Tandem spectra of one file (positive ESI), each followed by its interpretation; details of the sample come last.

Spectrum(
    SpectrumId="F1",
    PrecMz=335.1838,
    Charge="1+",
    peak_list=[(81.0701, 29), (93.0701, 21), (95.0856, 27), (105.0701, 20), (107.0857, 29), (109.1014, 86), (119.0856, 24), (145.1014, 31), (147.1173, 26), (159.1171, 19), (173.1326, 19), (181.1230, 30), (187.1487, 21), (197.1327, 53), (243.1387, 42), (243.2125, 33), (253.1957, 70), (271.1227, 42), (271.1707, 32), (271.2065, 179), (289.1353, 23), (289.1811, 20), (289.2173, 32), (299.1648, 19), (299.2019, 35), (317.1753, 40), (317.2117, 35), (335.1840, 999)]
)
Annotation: Fragments with one fitting formula: 173.1326 C13H17+, 159.1171 C12H15+, 147.1173 C11H15+, 145.1014 C11H13+, 119.0856 C9H11+, 109.1014 C8H13+, 107.0857 C8H11+, 105.0701 C8H9+, 95.0856 C7H11+, 93.0701 C7H9+, 81.0701 C6H9+. Observed at 513 s.

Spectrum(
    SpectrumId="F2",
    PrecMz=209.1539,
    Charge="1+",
    peak_list=[(79.0546, 142, "C6H7+"), (81.0702, 270, "C6H9+"), (84.9599, 781), (91.0543, 180, "C7H7+"), (93.0701, 249, "C7H9+"), (95.0492, 132, "C6H7O+"), (95.0857, 178, "C7H11+"), (97.0650, 283, "C6H9O+"), (102.9704, 235), (105.0702, 148, "C8H9+"), (107.0857, 359, "C8H11+"), (109.0650, 513, "C7H9O+"), (111.0807, 153, "C7H11O+ (loss of C6H10O)"), (121.1013, 180, "C9H13+ (loss of C4H8O2)"), (123.0806, 419, "C8H11O+ (loss of C5H10O)"), (125.0964, 223, "C8H13O+ (loss of C5H8O)"), (131.0857, 234, "C10H11+ (loss of C3H10O2)"), (133.1014, 716, "C10H13+ (loss of C3H8O2)"), (137.0963, 297, "C9H13O+ (loss of C4H8O)"), (143.9971, 248), (145.0009, 161), (145.0701, 162), (149.0965, 145, "C10H13O+ (loss of C3H8O)"), (149.1327, 268, "C11H17+ (loss of C2H4O2)"), (163.1484, 138, "C12H19+ (loss of CH2O2)"), (173.1328, 534, "C13H17+ (loss of 2 H2O)"), (191.1432, 404, "C13H19O+ (loss of H2O)"), (209.1539, 999, "C13H21O2+ precursor")]
)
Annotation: The ion is C13H21O2+. Confidence 1.00. Observed at 500 s.

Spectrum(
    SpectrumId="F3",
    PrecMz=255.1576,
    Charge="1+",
    peak_list=[(95.0493, 68, "C6H7O+"), (95.0856, 78, "C7H11+"), (107.0858, 49, "C8H11+"), (109.1014, 187, "C8H13+"), (111.0806, 48, "C7H11O+"), (121.1013, 38, "C9H13+"), (125.0962, 48, "C8H13O+"), (135.0808, 47, "C9H11O+"), (137.0964, 55, "C9H13O+"), (139.0756, 135, "C8H11O2+"), (141.0007, 140), (149.1328, 106, "C11H17+"), (151.1483, 102, "C11H19+"), (153.0912, 38, "C9H13O2+"), (158.0274, 145), (167.1432, 100, "C11H19O+ (loss of CH5NaO3)"), (195.1383, 940, "C12H19O2+ (loss of H5NaO2)"), (214.0898, 76), (255.1577, 999, "C12H24NaO4+ precursor")]
)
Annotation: Ion formula probably C12H24NaO4+. This scan alone may not settle the call. Confidence 0.72. Observed at 517 s.

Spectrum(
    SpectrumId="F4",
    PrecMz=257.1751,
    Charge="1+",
    peak_list=[(81.0701, 70, "C6H9+"), (83.0858, 42, "C6H11+"), (91.0544, 54, "C7H7+"), (93.0700, 59, "C7H9+"), (95.0856, 115, "C7H11+"), (99.0441, 48, "C5H7O2+"), (105.0701, 59, "C8H9+"), (107.0856, 58, "C8H11+"), (109.1013, 70, "C8H13+"), (119.0856, 124, "C9H11+"), (121.1012, 52, "C9H13+"), (123.0805, 126, "C8H11O+"), (133.1013, 84, "C10H13+"), (137.0963, 78, "C9H13O+"), (147.1169, 125, "C11H15+"), (151.1120, 55, "C10H15O+"), (157.1013, 44, "C12H13+"), (161.1328, 49, "C12H17+ (loss of C2H8O4)"), (175.1123, 77, "C12H15O+ (loss of C2H10O3)"), (175.1484, 265, "C13H19+ (loss of CH6O4)"), (185.1328, 158, "C14H17+ (loss of H8O4)"), (193.1226, 84, "C12H17O2+ (loss of C2H8O2)"), (193.1590, 188, "C13H21O+ (loss of CH2O2 + H2O)"), (203.1434, 138, "C14H19O+ (loss of 3 H2O)"), (221.1540, 999, "C14H21O2+ (loss of 2 H2O)"), (225.1486, 47, "C13H21O3+ (loss of CH4O)"), (239.1645, 468, "C14H23O3+ (loss of H2O)"), (257.1751, 142, "C14H25O4+ precursor")]
)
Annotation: Tentatively the lipid FA 14:2;O2 (C14H24O4, [M+H]+). Confidence 0.64. Observed at 499 s.

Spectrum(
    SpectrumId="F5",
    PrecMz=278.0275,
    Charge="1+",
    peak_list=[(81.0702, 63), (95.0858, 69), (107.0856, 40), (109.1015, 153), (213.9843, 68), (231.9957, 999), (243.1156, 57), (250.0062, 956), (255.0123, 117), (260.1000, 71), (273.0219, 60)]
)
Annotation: Reads as metal adduct ion. Confidence 0.59. Observed at 515 s.

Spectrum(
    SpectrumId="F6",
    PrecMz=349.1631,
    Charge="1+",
    peak_list=[(235.0947, 999, "C11H16NaO4+"), (296.2312, 43), (349.1623, 237, "C17H26NaO6+ precursor")]
)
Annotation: Ion formula probably C17H26NaO6+. Confidence 0.53. Observed at 495 s.

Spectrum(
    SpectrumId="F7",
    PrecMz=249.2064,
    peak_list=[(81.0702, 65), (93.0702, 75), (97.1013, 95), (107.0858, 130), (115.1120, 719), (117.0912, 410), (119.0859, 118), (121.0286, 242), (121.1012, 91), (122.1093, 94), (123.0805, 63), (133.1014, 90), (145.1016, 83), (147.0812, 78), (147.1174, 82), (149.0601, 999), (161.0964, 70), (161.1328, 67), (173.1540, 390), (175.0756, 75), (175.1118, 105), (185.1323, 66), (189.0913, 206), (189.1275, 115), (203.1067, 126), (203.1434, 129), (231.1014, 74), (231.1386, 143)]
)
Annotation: Ion C13H29O4+, likely [M+H]+ of C13H28O4; structure open. Observed at 488 s.

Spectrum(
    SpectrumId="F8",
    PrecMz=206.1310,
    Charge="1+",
    peak_list=[(79.0546, 37, "C6H7+"), (81.0702, 110, "C6H9+"), (83.0494, 40, "C5H7O+"), (83.0858, 132, "C6H11+"), (86.0603, 95, "C4H8NO+"), (86.0967, 17, "C5H12N+"), (88.0758, 41, "C4H10NO+"), (91.0543, 31), (93.0701, 143, "C7H9+"), (95.0857, 135, "C7H11+"), (97.0650, 199, "C6H9O+"), (100.0758, 181, "C5H10NO+"), (107.0857, 185, "C8H11+ (loss of C2H10ClNO)"), (109.1014, 82, "C8H13+ (loss of C2H8ClNO)"), (111.0807, 101, "C7H11O+ (loss of C3H10ClN)"), (111.1171, 185, "C8H15+ (loss of C2H6ClNO)"), (114.0916, 125, "C6H12NO+ (loss of C4H9Cl)"), (122.0598, 21), (128.1070, 28, "C7H14NO+ (loss of C3H7Cl)"), (128.1437, 49, "C8H18N+ (loss of C2H3ClO)"), (135.1171, 403), (153.1277, 274), (170.1543, 138, "C10H20NO+ (loss of HCl)"), (206.1313, 999, "C10H21ClNO+ precursor")]
)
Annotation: Ion formula probably C10H21ClNO+. Confidence 0.80. Observed at 522 s.

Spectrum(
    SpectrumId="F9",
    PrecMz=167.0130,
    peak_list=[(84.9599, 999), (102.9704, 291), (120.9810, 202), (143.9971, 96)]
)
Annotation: Reads as inorganic or metal-containing ion. Confidence 0.80. Observed at 510 s.

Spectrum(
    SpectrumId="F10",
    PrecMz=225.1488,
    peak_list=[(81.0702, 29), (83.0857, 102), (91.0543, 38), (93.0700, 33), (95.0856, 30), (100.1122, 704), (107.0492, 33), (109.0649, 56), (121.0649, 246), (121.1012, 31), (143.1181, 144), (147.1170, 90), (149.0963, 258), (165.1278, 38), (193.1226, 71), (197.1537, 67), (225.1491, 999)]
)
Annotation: The ion is C13H21O3+. This scan alone may not settle the call. Observed at 513 s.

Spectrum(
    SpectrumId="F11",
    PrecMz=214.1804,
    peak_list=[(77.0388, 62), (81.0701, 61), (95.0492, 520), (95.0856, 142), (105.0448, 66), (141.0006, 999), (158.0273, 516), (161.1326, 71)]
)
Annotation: The ion is C12H24NO2+. Some main peaks are unassigned, so the spectrum may be mixed. Observed at 517 s.

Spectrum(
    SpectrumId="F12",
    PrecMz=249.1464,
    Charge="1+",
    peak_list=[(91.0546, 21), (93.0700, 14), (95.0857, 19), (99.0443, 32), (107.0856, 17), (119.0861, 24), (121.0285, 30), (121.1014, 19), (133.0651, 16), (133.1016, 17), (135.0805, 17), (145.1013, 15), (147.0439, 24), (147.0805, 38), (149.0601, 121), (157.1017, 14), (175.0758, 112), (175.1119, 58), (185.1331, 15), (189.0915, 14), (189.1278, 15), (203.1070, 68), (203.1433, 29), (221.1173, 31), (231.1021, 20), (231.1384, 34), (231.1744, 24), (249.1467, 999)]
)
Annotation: The ion is C13H22NaO3+. This ion alone may not settle the call. Observed at 501 s.

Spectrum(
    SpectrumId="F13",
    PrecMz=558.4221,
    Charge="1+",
    peak_list=[(89.0598, 85, "C4H9O2+"), (99.0806, 44, "C6H11O+"), (101.0963, 42, "C6H13O+"), (115.0756, 112, "C6H11O2+"), (117.0913, 999, "C6H13O2+"), (133.0862, 69, "C6H13O3+"), (175.1333, 407, "C9H19O3+"), (233.1755, 130, "C12H25O4+")]
)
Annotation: [M+NH4]+ of C27H56O10; best candidate, uncertain: PPG (9), CC(O)COC(C)COC(C)COC(C)COC(C)COC(C)COC(C)COC(C)COC(C)CO. Class: Organooxygen compounds. Confidence 0.65. Observed at 509 s.
Ranked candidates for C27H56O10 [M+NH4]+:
  PPG (9), CC(O)COC(C)COC(C)COC(C)COC(C)COC(C)COC(C)COC(C)COC(C)CO: 65%
  other: 35%

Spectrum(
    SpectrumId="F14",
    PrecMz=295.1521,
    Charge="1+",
    peak_list=[(79.0545, 58, "C6H7+"), (81.0701, 68, "C6H9+"), (91.0544, 41, "C7H7+"), (93.0700, 79, "C7H9+"), (95.0492, 72, "C6H7O+"), (95.0857, 87, "C7H11+"), (99.0805, 68, "C6H11O+"), (105.0700, 54, "C8H9+"), (107.0857, 95, "C8H11+"), (109.0650, 43, "C7H9O+"), (109.1014, 58, "C8H13+"), (119.0857, 65, "C9H11+"), (121.1014, 87, "C9H13+"), (123.0806, 55, "C8H11O+"), (131.0859, 58, "C10H11+"), (133.1013, 65, "C10H13+"), (135.1168, 39, "C10H15+"), (137.0963, 59, "C9H13O+"), (147.1170, 41, "C11H15+"), (149.0962, 61, "C10H13O+"), (151.1121, 90, "C10H15O+"), (163.1121, 38, "C11H15O+"), (175.1122, 43, "C12H15O+"), (221.1174, 54, "C13H17O3+ (loss of CH7NaO2)"), (235.1699, 67), (277.1808, 157), (277.2169, 265), (295.1525, 999, "C14H24NaO5+ precursor")]
)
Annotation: The ion is C14H24NaO5+. This ion alone may not settle the call. Confidence 0.96. Observed at 486 s.

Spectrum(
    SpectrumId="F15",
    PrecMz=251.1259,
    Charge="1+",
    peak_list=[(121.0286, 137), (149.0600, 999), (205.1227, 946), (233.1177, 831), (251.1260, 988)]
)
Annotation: Ion formula probably C12H20NaO4+. This scan alone may not settle the call. Observed at 484 s.

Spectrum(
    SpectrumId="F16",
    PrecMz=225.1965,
    peak_list=[(81.0701, 20, "C6H9+"), (83.0858, 66, "C6H11+"), (91.0544, 33, "C7H7+"), (93.0700, 29, "C7H9+"), (95.0857, 22, "C7H11+"), (100.1122, 408, "C6H14N+"), (105.0700, 21, "C8H9+"), (107.0493, 24, "C7H7O+"), (107.0856, 16, "C8H11+"), (109.0650, 55, "C7H9O+"), (109.1014, 18, "C8H13+"), (119.0858, 20, "C9H11+"), (121.0650, 220, "C8H9O+"), (121.1013, 24, "C9H13+"), (143.1181, 80, "C7H15N2O+ (loss of C6H10)"), (147.0443, 28), (147.1170, 70, "C11H15+ (loss of C2H10N2O)"), (149.0964, 221), (161.1325, 17, "C12H17+ (loss of CH8N2O)"), (165.1277, 33, "C11H17O+ (loss of C2H8N2)"), (175.1120, 23), (193.1226, 55), (197.1539, 59), (207.0814, 25), (207.1384, 17), (225.1965, 999, "C13H25N2O+ precursor")]
)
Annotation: Likely Dicyclohexylurea, O=C(NC1CCCCC1)NC1CCCCC1 or a close isomer (C13H24N2O, [M+H]+). Confidence 0.77. Observed at 512 s.
Ranked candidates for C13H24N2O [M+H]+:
  Dicyclohexylurea, O=C(NC1CCCCC1)NC1CCCCC1: 49%
  other: 51%

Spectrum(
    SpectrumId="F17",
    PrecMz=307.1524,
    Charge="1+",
    peak_list=[(81.0702, 21, "C6H9+"), (95.0858, 28, "C7H11+"), (105.0701, 19, "C8H9+"), (109.0650, 18, "C7H9O+"), (119.0861, 25, "C9H11+"), (121.1013, 22, "C9H13+"), (123.0806, 20, "C8H11O+"), (131.0856, 21, "C10H11+"), (133.1015, 26, "C10H13+"), (145.1014, 24, "C11H13+"), (147.0809, 22, "C10H11O+"), (159.1173, 29, "C12H15+"), (161.0962, 20, "C11H13O+"), (173.1325, 26, "C13H17+"), (187.1125, 23, "C13H15O+"), (201.1277, 19, "C14H17O+"), (217.0864, 18), (243.1378, 25), (243.1754, 27), (247.1329, 19, "C15H19O3+ (loss of H5NaO2)"), (247.1699, 22), (261.1497, 19), (261.1849, 29), (271.1332, 20), (271.1697, 44), (289.1447, 33), (289.1805, 110), (307.1524, 999, "C15H24NaO5+ precursor")]
)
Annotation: Ion formula probably C15H24NaO5+. Confidence 0.69. Observed at 481 s.

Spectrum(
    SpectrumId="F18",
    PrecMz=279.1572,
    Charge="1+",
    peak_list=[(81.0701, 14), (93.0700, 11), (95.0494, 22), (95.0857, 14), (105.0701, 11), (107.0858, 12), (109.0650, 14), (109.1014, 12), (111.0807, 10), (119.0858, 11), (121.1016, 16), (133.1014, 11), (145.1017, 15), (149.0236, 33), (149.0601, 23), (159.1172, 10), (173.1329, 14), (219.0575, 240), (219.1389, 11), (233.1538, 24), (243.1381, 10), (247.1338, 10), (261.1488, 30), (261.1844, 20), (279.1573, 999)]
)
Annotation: The ion is C14H24NaO4+. This ion alone may not settle the call. Observed at 497 s.

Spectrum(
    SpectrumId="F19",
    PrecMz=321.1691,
    peak_list=[(81.0702, 26, "C6H9+"), (83.0858, 37, "C6H11+"), (89.0600, 121), (91.0544, 25, "C7H7+"), (95.0856, 25, "C7H11+"), (97.1013, 64, "C7H13+"), (107.0857, 21, "C8H11+"), (109.0651, 20, "C7H9O+"), (119.0858, 21, "C9H11+"), (133.0860, 31), (133.1017, 20, "C10H13+"), (145.1011, 31, "C11H13+"), (149.0237, 308, "C8H5O3+"), (151.0969, 92, "C6H15O4+"), (159.1176, 28, "C12H15+"), (173.1330, 21, "C13H17+"), (187.1119, 21, "C13H15O+"), (201.1276, 22, "C14H17O+"), (235.0966, 86, "C13H15O4+ (loss of C5H10O)"), (239.1441, 21, "C17H19O+ (loss of CH6O4)"), (243.1394, 25), (257.1542, 53, "C17H21O2+ (loss of CH2O2 + H2O)"), (261.1492, 31, "C16H21O3+ (loss of C2H4O2)"), (275.1647, 40, "C17H23O3+ (loss of CH2O2)"), (285.1489, 39, "C18H21O3+ (loss of 2 H2O)"), (303.1595, 66, "C18H23O4+ (loss of H2O)"), (303.1963, 30), (321.1685, 999, "C18H25O5+ precursor")]
)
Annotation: Ion formula probably C18H25O5+. This scan alone may not settle the call. Confidence 0.87. Observed at 483 s.

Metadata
Source given for the study: environmental samples
Mass spectrometer: Q Exactive
Method: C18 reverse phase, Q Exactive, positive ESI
Extract: solid phase extraction (PPL), methanol
Material: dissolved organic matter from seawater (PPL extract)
Title: Lab ETNP 2017 and 2018
